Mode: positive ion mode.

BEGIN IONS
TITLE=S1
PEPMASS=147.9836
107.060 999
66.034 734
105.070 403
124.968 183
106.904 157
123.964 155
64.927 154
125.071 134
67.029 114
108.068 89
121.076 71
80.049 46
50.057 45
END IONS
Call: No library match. No confident formula. Elutes at 531 s.

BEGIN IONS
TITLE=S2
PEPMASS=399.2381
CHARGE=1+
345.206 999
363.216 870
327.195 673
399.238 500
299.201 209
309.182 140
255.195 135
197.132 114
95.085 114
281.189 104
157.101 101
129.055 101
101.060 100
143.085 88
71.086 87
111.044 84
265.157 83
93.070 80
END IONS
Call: Fragment formulas: 363.216 C21H31O5+, 345.206 C21H29O4+. Likely formula C21H34O7 ([M+H]+, ion C21H35O7+). Estimated probability 0.80. Elutes at 274 s.

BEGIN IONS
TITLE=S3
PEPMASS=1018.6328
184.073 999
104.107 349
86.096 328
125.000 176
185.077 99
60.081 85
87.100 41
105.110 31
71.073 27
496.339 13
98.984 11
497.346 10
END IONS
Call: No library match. No confident formula. Small ions: 104.107 C5H14NO+, 86.096 C5H12N+, 60.081 C3H10N+. Possible markers: 104.107 (choline). Elutes at 456 s.

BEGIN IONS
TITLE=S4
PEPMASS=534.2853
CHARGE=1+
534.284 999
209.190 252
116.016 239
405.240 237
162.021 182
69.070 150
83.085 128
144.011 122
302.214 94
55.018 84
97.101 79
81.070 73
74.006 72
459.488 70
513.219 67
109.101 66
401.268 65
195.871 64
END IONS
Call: Fragments: 209.190 C14H25O+, 162.021 C5H8NO3S+, 144.011 C5H6NO2S+, 116.016 C4H6NOS+, 83.085 C6H11+, 69.070 C5H9+. Likely formula C24H43N3O8S ([M+H]+, ion C24H44N3O8S+). Estimated probability 0.90. Elutes at 373 s.
Ranked candidates for C24H43N3O8S [M+H]+: CCCCCCCCCCCC(CC(=O)O)SCC(NC(=O)CCC(N)C(=O)O)C(=O)NCC(=O)O (in silico) (0.13); CCCCCCCCCCC(O)C(CC=O)SCC(NC(=O)CCC(N)C(=O)O)C(=O)NCC(=O)O (0.06); none of these (0.81)

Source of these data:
Species: Mus musculus
MS platform: Q Exactive
Study: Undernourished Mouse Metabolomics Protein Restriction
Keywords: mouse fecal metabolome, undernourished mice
